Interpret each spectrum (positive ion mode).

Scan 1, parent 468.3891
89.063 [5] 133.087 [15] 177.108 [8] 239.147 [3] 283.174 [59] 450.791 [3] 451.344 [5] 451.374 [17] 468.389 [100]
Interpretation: Ion formula probably C24H54NO7+. This spectrum alone may not be enough to confirm it. (p = 0.65). RT 1.3 min.
Ranked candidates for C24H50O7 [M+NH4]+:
Hexaethylene glycol monododecyl ether, CCCCCCCCCCCCOCCOCCOCCOCCOCCOCCO, p=0.10
CCCCCCCC(CCCC)OCCOCCOCCOCCOCCOCCO, p=0.04
CCCCCCCCCCC(C)OCCOCCOCCOCCOCCOCCO (in silico), p=0.03
not listed, p=0.83
Fragment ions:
m/z 239.147 C10H23O6+
m/z 283.174 C12H27O7+
m/z 468.389 C24H54NO7+ precursor

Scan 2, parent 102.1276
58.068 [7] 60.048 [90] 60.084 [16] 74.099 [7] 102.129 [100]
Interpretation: Ion formula probably C6H16N+. RT 1.3 min.

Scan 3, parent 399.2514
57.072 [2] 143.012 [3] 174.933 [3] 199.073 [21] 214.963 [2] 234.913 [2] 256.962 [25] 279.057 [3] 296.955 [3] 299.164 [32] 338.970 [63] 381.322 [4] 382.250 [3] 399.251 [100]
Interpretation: Ion formula probably C18H40O7P+. RT 1.3 min.

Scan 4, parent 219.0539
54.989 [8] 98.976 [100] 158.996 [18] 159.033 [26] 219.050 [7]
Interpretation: Likely metal adduct ion. (p = 0.60). RT 1.1 min.

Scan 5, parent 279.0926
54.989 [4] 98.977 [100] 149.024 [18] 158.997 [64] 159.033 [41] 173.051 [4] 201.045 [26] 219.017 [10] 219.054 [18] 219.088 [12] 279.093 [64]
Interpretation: Likely metal adduct ion. (p = 0.56). RT 1.4 min.

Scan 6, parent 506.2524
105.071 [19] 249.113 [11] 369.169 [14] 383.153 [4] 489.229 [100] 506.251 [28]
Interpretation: Ion formula probably C30H36NO6+. (p = 0.57). RT 1.4 min.
Fragment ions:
m/z 105.071 C8H9+
m/z 249.113 C14H17O4+
m/z 369.169 C22H25O5+
m/z 489.229 C30H33O6+ (NH3 lost)
m/z 506.251 C30H36NO6+ precursor

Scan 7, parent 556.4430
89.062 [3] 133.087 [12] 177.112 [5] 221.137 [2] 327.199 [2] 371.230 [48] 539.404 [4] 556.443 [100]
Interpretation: [M+NH4]+ of C28H58O9; a weak lead is Octaethylene glycol monododecyl ether, CCCCCCCCCCCCOCCOCCOCCOCCOCCOCCOCCOCCO or something close to it. Likely class: Organooxygen compounds. (p = 0.51). RT 1.5 min.
Ranked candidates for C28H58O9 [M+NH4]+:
Octaethylene glycol monododecyl ether, CCCCCCCCCCCCOCCOCCOCCOCCOCCOCCOCCOCCO, p=0.41
not listed, p=0.59
Fragment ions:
m/z 133.087 C6H13O3+
m/z 177.112 C8H17O4+
m/z 221.137 C10H21O5+
m/z 327.199 C14H31O8+
m/z 371.230 C16H35O9+
m/z 556.443 C28H62NO9+ precursor

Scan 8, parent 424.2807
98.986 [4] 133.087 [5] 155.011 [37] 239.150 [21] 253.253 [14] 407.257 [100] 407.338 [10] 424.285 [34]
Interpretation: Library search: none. Formula candidates: C20H43NO6P+ 0.27. Mass differences fit NH3 to 407.257. RT 1.6 min.

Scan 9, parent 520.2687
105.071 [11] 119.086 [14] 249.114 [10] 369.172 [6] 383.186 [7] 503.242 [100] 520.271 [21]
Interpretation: Ion formula probably C31H38NO6+. (p = 0.58). RT 1.6 min.
Fragment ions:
m/z 105.071 C8H9+
m/z 119.086 C9H11+
m/z 249.114 C14H17O4+
m/z 369.172 C22H25O5+
m/z 383.186 C23H27O5+
m/z 503.242 C31H35O6+ (NH3 lost)
m/z 520.271 C31H38NO6+ precursor

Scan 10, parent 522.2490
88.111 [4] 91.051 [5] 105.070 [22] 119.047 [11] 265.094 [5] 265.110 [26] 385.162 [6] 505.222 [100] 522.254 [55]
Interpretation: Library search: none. Formula candidates: C25H41NNaO7S+ 0.20. Mass differences fit NH3 to 505.222. RT 1.0 min.

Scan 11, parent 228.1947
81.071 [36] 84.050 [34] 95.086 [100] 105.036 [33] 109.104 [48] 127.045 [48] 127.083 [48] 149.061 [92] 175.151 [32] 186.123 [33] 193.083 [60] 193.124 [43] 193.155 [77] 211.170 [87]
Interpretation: Ion formula probably C13H26NO2+. RT 1.4 min.

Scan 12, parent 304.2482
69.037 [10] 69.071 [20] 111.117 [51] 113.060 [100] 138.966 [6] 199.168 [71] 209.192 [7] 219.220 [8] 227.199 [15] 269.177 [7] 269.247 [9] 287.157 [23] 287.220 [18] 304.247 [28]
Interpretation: Ion formula probably C16H34NO4+. (p = 0.86). RT 1.6 min.
Ranked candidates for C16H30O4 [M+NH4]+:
2,2,4-Trimethyl-1,3-pentadienol diisobutyrate, CC(C)C(=O)OCC(C)(C)C(OC(=O)C(C)C)C(C)C, p=0.30
not listed, p=0.70
Fragment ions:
m/z 69.071 C5H9+
m/z 111.117 C8H15+
m/z 113.060 C6H9O2+
m/z 199.168 C12H23O2+
m/z 209.192 C14H25O+ (C2H9NO3 lost)
m/z 227.199 C14H27O2+ (C2H7NO2 lost)
m/z 287.220 C16H31O4+ (NH3 lost)
m/z 304.247 C16H34NO4+ precursor

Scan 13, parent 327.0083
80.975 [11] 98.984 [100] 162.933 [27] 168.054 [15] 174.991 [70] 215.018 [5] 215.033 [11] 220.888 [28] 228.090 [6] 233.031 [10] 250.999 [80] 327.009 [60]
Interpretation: C9H19Cl3O4P+; most likely C9H18Cl3O4P as [M+H]+. No structure assigned. RT 1.3 min.

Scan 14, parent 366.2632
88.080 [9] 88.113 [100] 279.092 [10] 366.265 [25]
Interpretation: Ion formula probably C21H36NO4+. A better scan would help confirm this. (p = 0.83). RT 1.1 min.
Fragment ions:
m/z 88.113 C5H14N+
m/z 366.265 C21H36NO4+ precursor

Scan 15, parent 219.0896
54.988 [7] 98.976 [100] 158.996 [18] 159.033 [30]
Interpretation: Likely metal adduct ion. (p = 0.71). RT 1.2 min.

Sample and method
Study design: Mice fed a 5% ethanol diet for 10 days were injected with adenovirus expressing shRNA against Bmal1 or a control shRNA (Lacz) to test how Bmal1 knockdown affects liver metabolism. Liver tissue from each group was pooled. Pooled plasma, lipid standards and pooled experiment samples served as QC and standards.
Run type: standard
Method: positive mode
Material: lipid standards
Dataset: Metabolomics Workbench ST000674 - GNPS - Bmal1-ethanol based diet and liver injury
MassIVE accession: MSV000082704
